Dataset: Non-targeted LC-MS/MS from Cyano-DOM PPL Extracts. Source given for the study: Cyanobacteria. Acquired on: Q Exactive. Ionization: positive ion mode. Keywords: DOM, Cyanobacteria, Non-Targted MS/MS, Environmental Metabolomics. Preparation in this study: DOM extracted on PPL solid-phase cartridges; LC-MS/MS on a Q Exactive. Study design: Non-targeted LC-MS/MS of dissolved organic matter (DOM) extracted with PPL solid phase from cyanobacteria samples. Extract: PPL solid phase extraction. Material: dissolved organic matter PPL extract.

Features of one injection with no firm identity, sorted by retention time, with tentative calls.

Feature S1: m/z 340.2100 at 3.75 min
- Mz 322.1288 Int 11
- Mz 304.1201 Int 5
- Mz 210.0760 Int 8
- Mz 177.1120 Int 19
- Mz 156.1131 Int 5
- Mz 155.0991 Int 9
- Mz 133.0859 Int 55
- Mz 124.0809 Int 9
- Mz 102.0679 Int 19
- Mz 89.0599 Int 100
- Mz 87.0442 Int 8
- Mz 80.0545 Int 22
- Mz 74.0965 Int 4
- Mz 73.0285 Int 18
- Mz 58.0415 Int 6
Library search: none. No formula scored well. Low-mass fragments fit 89.0599 C4H9O2+, 87.0442 C4H7O2+, 73.0285 C3H5O2+.

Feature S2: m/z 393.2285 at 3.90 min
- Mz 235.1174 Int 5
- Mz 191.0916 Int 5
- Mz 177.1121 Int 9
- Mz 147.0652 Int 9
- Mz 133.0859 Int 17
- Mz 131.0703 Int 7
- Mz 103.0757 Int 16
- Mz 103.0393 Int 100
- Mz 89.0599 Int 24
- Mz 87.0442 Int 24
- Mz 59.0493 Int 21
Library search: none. Tentative formulas, best first: C22H33O6+ (score 0.46, explains 91%). Low-mass fragments fit 103.0757 C5H11O2+, 103.0393 C4H7O3+, 89.0599 C4H9O2+, 87.0442 C4H7O2+, 59.0493 C3H7O+.

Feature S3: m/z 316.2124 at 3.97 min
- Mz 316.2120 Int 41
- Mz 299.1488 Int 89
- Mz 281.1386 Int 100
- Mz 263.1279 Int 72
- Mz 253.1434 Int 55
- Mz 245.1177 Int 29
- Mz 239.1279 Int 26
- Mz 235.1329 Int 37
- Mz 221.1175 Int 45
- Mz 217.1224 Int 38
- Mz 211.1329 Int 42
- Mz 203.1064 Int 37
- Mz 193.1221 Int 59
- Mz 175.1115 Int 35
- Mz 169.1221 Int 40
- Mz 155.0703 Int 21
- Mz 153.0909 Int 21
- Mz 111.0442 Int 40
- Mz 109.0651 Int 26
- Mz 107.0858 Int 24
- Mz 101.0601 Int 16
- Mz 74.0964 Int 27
Tentative composition C16H30NO5+. This spectrum alone may not be enough to confirm it. Confidence 0.54.
Annotated peaks: m/z 316.2120 precursor; m/z 253.1434 C14H21O4+ (C2H9NO lost); m/z 239.1279 C13H19O4+ (C3H11NO lost); m/z 235.1329 C14H19O3+ (C2H11NO2 lost); m/z 221.1175 C13H17O3+ (C3H13NO2 lost); m/z 217.1224 C14H17O2+ (C2H13NO3 lost); m/z 211.1329 C12H19O3+ (C4H11NO2 lost); m/z 203.1064 C13H15O2+ (C3H15NO3 lost); m/z 169.1221 C10H17O2+ (C6H13NO3 lost); m/z 155.0703 C8H11O3+ (C8H19NO2 lost); m/z 153.0909 C9H13O2+ (C7H17NO3 lost); m/z 111.0442 C6H7O2+; m/z 109.0651 C7H9O+; m/z 107.0858 C8H11+; m/z 101.0601 C5H9O2+

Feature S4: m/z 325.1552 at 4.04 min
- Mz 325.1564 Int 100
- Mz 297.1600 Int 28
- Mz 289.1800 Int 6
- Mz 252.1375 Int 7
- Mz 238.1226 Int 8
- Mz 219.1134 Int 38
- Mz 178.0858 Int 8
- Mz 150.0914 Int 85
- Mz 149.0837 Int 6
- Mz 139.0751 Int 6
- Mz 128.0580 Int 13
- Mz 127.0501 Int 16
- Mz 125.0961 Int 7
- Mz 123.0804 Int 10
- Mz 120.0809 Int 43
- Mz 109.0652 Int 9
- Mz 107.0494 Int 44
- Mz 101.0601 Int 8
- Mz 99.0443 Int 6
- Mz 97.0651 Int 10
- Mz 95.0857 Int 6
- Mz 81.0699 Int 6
Likely Cyclo(Phenylalanyl-N-methyltyrosyl), CN1C(=O)C(Cc2ccccc2)NC(=O)C1Cc1ccc(O)cc1 or a close isomer (C19H20N2O3, [M+H]+). Confidence 0.70.
Candidates for C19H20N2O3 [M+H]+, with the chance of each: Cyclo(Phenylalanyl-N-methyltyrosyl), CN1C(=O)C(Cc2ccccc2)NC(=O)C1Cc1ccc(O)cc1 0.70; other 0.30
Annotated peaks: m/z 325.1564 precursor; m/z 297.1600 C18H21N2O2+ (CO lost); m/z 252.1375 C17H18NO+ (C2H3NO2 lost); m/z 238.1226 C16H16NO+ (C3H5NO2 lost); m/z 219.1134 C12H15N2O2+ (C7H6O lost); m/z 178.0858 C10H12NO2+ (C9H9NO lost); m/z 150.0914 C9H12NO+ (C10H9NO2 lost); m/z 139.0751 C8H11O2+ (C11H10N2O lost); m/z 127.0501 C5H7N2O2+ (C14H14O lost); m/z 125.0961 C8H13O+; m/z 123.0804 C8H11O+; m/z 120.0809 C8H10N+; m/z 109.0652 C7H9O+; m/z 107.0494 C7H7O+; m/z 101.0601 C5H9O2+; m/z 99.0443 C5H7O2+; m/z 97.0651 C6H9O+; m/z 95.0857 C7H11+; m/z 81.0699 C6H9+

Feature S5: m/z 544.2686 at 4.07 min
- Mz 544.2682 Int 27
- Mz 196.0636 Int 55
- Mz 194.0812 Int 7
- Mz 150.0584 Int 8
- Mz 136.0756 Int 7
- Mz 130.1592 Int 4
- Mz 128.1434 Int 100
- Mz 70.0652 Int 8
Tentative composition C25H42N3O8S+. Confidence 0.81.
Annotated peaks: m/z 544.2682 precursor; m/z 196.0636 C6H14NO4S+; m/z 194.0812 C10H12NO3+; m/z 150.0584 C5H12NO2S+; m/z 136.0756 C8H10NO+; m/z 130.1592 C8H20N+; m/z 128.1434 C8H18N+; m/z 70.0652 C4H8N+

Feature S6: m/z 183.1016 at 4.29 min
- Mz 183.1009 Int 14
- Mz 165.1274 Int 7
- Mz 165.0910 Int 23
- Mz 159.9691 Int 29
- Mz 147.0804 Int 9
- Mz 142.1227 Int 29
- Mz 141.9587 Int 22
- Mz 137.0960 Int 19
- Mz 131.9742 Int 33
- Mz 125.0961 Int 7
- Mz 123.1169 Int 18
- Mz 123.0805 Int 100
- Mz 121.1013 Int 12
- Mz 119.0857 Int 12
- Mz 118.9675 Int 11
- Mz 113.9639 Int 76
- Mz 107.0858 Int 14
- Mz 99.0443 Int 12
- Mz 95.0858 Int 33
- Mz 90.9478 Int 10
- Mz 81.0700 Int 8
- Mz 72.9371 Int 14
Likely formula C10H14O3 ([M+H]+, ion C10H15O3+). Confidence 0.79.
Annotated peaks: m/z 183.1009 precursor; m/z 165.0910 C10H13O2+ (H2O lost); m/z 147.0804 C10H11O+ (2 H2O lost); m/z 137.0960 C9H13O+ (CH2O2 lost); m/z 125.0961 C8H13O+ (C2H2O2 lost); m/z 123.0805 C8H11O+ (C2H4O2 lost); m/z 121.1013 C9H13+ (CH2O3 lost); m/z 119.0857 C9H11+ (CH2O2 + H2O lost); m/z 107.0858 C8H11+ (C2H4O3 lost); m/z 99.0443 C5H7O2+ (C5H8O lost); m/z 95.0858 C7H11+ (C3H4O3 lost); m/z 81.0700 C6H9+ (C4H6O3 lost)

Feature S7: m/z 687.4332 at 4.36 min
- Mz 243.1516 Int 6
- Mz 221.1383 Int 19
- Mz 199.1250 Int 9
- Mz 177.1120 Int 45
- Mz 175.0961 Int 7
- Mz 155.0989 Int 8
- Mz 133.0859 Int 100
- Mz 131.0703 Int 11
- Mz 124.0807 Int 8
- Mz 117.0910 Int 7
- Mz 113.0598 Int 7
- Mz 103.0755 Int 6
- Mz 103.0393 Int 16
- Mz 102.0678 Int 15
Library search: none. No formula scored well. Low-mass fragments fit 103.0755 C5H11O2+, 103.0393 C4H7O3+.

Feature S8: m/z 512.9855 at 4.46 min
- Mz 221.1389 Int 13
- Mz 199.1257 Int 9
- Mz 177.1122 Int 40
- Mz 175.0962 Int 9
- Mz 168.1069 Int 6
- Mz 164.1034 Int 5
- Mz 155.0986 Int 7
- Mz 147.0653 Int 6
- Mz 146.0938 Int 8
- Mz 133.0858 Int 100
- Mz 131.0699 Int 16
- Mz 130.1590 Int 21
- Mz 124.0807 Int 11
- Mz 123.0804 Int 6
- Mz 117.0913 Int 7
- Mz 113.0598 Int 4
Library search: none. No formula scored well. Low-mass fragments fit 130.1590 C8H20N+, 117.0913 C6H13O2+.

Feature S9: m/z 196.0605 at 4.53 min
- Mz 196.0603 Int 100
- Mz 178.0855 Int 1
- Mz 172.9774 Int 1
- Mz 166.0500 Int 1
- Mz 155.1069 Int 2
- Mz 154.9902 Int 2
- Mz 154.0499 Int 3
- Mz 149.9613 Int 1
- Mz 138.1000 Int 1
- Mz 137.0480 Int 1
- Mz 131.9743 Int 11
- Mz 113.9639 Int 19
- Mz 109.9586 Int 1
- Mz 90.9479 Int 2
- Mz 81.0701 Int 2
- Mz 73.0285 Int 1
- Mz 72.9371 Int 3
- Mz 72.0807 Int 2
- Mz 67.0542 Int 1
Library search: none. No formula scored well. Mass differences fit C2H2O to 154.0499. Low-mass fragments fit 81.0701 C6H9+.

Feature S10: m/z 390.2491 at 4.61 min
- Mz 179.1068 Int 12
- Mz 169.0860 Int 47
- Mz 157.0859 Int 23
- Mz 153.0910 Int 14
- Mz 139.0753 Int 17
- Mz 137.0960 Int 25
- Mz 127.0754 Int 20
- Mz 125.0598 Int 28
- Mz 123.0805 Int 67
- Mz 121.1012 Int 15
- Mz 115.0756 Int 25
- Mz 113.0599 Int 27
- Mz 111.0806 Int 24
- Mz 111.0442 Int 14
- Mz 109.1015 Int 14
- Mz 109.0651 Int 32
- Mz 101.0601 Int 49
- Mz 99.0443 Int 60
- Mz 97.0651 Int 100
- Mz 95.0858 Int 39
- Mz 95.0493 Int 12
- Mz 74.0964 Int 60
Tentative composition C19H36NO7+. Confidence 0.80.
Annotated peaks: m/z 179.1068 C11H15O2+; m/z 169.0860 C9H13O3+; m/z 157.0859 C8H13O3+; m/z 153.0910 C9H13O2+; m/z 139.0753 C8H11O2+; m/z 137.0960 C9H13O+; m/z 127.0754 C7H11O2+; m/z 125.0598 C7H9O2+; m/z 123.0805 C8H11O+; m/z 121.1012 C9H13+; m/z 115.0756 C6H11O2+; m/z 113.0599 C6H9O2+; m/z 111.0806 C7H11O+; m/z 111.0442 C6H7O2+; m/z 109.1015 C8H13+; m/z 109.0651 C7H9O+; m/z 101.0601 C5H9O2+; m/z 99.0443 C5H7O2+; m/z 97.0651 C6H9O+; m/z 95.0858 C7H11+; m/z 95.0493 C6H7O+

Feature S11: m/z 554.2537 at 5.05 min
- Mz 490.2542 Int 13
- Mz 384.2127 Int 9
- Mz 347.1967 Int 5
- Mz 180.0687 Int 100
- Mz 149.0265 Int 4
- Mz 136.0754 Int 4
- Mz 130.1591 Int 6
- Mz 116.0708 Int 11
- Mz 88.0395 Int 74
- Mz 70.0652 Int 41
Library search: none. No formula scored well. Low-mass fragments fit 130.1591 C8H20N+, 116.0708 C5H10NO2+, 88.0395 C3H6NO2+, 70.0652 C4H8N+.

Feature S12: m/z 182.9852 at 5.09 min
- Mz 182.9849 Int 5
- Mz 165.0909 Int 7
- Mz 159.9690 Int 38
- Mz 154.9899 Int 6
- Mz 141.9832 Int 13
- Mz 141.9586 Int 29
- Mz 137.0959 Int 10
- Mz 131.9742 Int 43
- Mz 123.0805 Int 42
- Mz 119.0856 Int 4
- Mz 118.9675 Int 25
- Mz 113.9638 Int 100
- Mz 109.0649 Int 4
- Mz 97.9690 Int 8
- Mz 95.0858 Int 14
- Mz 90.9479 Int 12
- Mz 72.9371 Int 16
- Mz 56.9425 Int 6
Likely inorganic or metal-containing ion. Confidence 0.80.

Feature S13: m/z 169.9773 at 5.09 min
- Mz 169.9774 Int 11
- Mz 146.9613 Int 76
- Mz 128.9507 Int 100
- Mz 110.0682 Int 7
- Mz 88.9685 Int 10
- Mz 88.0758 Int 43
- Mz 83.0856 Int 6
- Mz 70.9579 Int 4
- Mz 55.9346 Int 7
Likely inorganic or metal-containing ion. Confidence 0.80.

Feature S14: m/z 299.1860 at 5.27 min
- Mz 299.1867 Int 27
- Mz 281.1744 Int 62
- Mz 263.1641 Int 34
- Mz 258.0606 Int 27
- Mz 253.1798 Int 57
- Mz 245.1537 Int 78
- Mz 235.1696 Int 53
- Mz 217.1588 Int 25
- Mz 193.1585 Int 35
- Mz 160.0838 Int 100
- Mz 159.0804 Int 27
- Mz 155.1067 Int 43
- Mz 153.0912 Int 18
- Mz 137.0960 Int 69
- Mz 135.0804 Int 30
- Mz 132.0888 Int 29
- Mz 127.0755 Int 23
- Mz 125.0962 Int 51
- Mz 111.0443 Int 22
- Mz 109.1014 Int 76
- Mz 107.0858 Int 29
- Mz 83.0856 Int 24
Ion formula C16H27O5+; adduct and structure open. Confidence 0.99.
Annotated peaks: m/z 299.1867 precursor; m/z 281.1744 C16H25O4+ (H2O lost); m/z 263.1641 C16H23O3+ (2 H2O lost); m/z 253.1798 C15H25O3+ (CH2O2 lost); m/z 245.1537 C16H21O2+ (3 H2O lost); m/z 235.1696 C15H23O2+ (CH2O2 + H2O lost); m/z 217.1588 C15H21O+ (CH6O4 lost); m/z 193.1585 C13H21O+ (C3H6O4 lost); m/z 159.0804 C11H11O+ (C5H16O4 lost); m/z 155.1067 C9H15O2+ (C7H12O3 lost); m/z 153.0912 C9H13O2+ (C7H14O3 lost); m/z 137.0960 C9H13O+ (C7H14O4 lost); m/z 135.0804 C9H11O+ (C7H16O4 lost); m/z 127.0755 C7H11O2+ (C9H16O3 lost); m/z 125.0962 C8H13O+ (C8H14O4 lost); m/z 111.0443 C6H7O2+ (C10H20O3 lost); m/z 109.1014 C8H13+ (C8H14O5 lost); m/z 107.0858 C8H11+ (C8H16O5 lost); m/z 83.0856 C6H11+

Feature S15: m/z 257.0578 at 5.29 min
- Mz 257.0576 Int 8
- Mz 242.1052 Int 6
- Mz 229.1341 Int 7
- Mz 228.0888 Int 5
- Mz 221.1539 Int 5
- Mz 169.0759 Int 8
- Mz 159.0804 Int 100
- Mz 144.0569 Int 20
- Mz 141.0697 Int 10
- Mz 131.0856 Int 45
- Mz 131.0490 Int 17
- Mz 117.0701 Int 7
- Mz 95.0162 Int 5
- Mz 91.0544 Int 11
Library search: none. Tentative formulas, best first: C11H14O5P+ (score 0.38, explains 71%); C12H14ClO4+ (score 0.23, explains 71%). Mass differences fit H3PO4 to 159.0804. Low-mass fragments fit 131.0856 C10H11+, 117.0701 C9H9+, 91.0544 C7H7+.

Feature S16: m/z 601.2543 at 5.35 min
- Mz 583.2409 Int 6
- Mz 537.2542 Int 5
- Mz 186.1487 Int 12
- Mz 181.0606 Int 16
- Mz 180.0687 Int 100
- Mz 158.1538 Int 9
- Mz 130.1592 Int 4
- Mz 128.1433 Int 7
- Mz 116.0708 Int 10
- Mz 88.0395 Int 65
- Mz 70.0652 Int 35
Tentative composition C26H41N4O10S+. Confidence 0.68.
Annotated peaks: m/z 583.2409 C26H39N4O9S+ (H2O lost); m/z 537.2542 C25H37N4O9+ (CH4OS lost); m/z 186.1487 C10H20NO2+; m/z 181.0606 C8H9N2O3+; m/z 180.0687 C6H14NO3S+; m/z 158.1538 C9H20NO+; m/z 130.1592 C8H20N+; m/z 128.1433 C8H18N+; m/z 116.0708 C5H10NO2+; m/z 88.0395 C3H6NO2+; m/z 70.0652 C4H8N+

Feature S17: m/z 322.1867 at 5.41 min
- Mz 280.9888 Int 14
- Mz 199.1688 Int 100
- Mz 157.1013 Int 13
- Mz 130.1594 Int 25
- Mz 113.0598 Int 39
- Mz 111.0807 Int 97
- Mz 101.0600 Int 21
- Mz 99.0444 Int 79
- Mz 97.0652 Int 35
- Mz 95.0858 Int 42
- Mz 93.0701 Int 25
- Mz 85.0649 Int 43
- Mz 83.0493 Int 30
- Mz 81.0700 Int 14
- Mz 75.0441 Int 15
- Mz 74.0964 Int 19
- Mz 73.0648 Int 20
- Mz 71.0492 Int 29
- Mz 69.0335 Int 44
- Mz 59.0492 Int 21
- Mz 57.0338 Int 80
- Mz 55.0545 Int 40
Tentative composition C14H28NO7+. Confidence 0.88.
Annotated peaks: m/z 199.1688 C12H23O2+ (C2H5NO5 lost); m/z 157.1013 C12H13+ (C2H15NO7 lost); m/z 113.0598 C6H9O2+; m/z 111.0807 C7H11O+; m/z 101.0600 C5H9O2+; m/z 99.0444 C5H7O2+; m/z 97.0652 C6H9O+; m/z 95.0858 C7H11+; m/z 93.0701 C7H9+; m/z 85.0649 C5H9O+; m/z 83.0493 C5H7O+; m/z 81.0700 C6H9+; m/z 75.0441 C3H7O2+; m/z 73.0648 C4H9O+; m/z 71.0492 C4H7O+; m/z 69.0335 C4H5O+; m/z 59.0492 C3H7O+; m/z 57.0338 C3H5O+; m/z 55.0545 C4H7+

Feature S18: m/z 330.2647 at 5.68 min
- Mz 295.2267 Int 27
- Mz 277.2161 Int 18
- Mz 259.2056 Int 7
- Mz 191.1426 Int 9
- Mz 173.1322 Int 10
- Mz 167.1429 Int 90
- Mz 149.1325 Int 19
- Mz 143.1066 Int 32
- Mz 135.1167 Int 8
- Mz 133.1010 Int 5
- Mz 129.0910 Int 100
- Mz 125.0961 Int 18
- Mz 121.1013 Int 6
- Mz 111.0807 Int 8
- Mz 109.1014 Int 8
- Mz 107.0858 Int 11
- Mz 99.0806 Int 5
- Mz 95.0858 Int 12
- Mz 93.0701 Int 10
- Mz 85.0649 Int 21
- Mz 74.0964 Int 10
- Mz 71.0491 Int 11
Likely formula C18H32O4 ([M+NH4]+, ion C18H36NO4+). Confidence 0.86.
Annotated peaks: m/z 295.2267 C18H31O3+ (H2O + NH3 lost); m/z 277.2161 C18H29O2+ (2 H2O + NH3 lost); m/z 259.2056 C18H27O+ (H9NO3 lost); m/z 173.1322 C13H17+ (C5H19NO4 lost); m/z 167.1429 C11H19O+ (C7H17NO3 lost); m/z 149.1325 C11H17+ (C7H19NO4 lost); m/z 143.1066 C8H15O2+ (C10H21NO2 lost); m/z 135.1167 C10H15+ (C8H21NO4 lost); m/z 133.1010 C10H13+ (C8H23NO4 lost); m/z 129.0910 C7H13O2+; m/z 125.0961 C8H13O+; m/z 121.1013 C9H13+; m/z 111.0807 C7H11O+; m/z 109.1014 C8H13+; m/z 107.0858 C8H11+; m/z 99.0806 C6H11O+; m/z 95.0858 C7H11+; m/z 93.0701 C7H9+; m/z 85.0649 C5H9O+; m/z 71.0491 C4H7O+

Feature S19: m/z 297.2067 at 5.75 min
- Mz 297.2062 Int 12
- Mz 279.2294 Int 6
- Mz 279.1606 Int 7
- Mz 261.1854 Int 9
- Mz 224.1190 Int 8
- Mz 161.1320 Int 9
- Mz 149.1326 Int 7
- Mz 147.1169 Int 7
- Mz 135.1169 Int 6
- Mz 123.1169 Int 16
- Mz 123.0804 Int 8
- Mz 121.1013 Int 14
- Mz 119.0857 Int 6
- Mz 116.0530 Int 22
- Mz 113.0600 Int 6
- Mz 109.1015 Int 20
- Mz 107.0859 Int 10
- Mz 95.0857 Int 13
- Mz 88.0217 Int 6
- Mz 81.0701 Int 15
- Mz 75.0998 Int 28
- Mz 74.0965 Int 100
Ion formula C17H29O4+; adduct and structure open. A better scan would help confirm this. Some main peaks are unassigned, so the spectrum may be mixed.

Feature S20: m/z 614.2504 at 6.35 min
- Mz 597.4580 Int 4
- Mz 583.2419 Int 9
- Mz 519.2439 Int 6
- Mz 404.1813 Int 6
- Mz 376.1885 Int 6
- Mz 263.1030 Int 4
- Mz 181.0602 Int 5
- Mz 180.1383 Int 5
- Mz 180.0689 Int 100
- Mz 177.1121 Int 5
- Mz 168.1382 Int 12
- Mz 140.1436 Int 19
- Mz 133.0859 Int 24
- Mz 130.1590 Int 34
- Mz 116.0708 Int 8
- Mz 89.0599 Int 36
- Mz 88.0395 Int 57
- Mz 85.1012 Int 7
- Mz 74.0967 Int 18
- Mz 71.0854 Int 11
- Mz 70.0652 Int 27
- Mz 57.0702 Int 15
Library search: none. No formula scored well. Low-mass fragments fit 140.1436 C9H18N+, 130.1590 C8H20N+, 116.0708 C5H10NO2+, 89.0599 C4H9O2+, 88.0395 C3H6NO2+, 85.1012 C6H13+, 74.0967 C4H12N+, 71.0854 C5H11+, 70.0652 C4H8N+, 57.0702 C4H9+.

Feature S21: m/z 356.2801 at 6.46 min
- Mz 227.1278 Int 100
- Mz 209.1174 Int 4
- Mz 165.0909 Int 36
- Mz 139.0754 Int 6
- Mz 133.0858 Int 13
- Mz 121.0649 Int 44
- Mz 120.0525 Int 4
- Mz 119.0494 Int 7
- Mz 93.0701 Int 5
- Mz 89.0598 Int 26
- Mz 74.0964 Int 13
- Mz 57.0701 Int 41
[M+NH4]+ of C20H34O4, probably CC(C)(C)CC(C)(C)c1ccc(OCCOCCOCCO)cc1. Confidence 0.72.
Candidates for C20H34O4 [M+NH4]+, with the chance of each: CC(C)(C)CC(C)(C)c1ccc(OCCOCCOCCO)cc1 0.72; other 0.28
Annotated peaks: m/z 227.1278 C12H19O4+ from *c1ccc(OCCOCCOCCO)cc1; m/z 165.0909 C10H13O2+ (C10H25NO2 lost); m/z 139.0754 C8H11O2+; m/z 121.0649 C8H9O+; m/z 119.0494 C8H7O+; m/z 93.0701 C7H9+; m/z 57.0701 C4H9+ from *C(C)(C)C

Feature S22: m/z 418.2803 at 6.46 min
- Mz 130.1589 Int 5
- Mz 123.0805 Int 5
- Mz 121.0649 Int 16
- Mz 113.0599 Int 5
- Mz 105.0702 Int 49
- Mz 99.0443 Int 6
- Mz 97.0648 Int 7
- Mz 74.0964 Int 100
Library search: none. Tentative formulas, best first: C21H40NO7+ (score 0.73, explains 94%). If C21H40NO7+: peaks explained: 123.0805 C8H11O+, 121.0649 C8H9O+, 113.0599 C6H9O2+, 105.0702 C8H9+, 99.0443 C5H7O2+, 97.0648 C6H9O+.
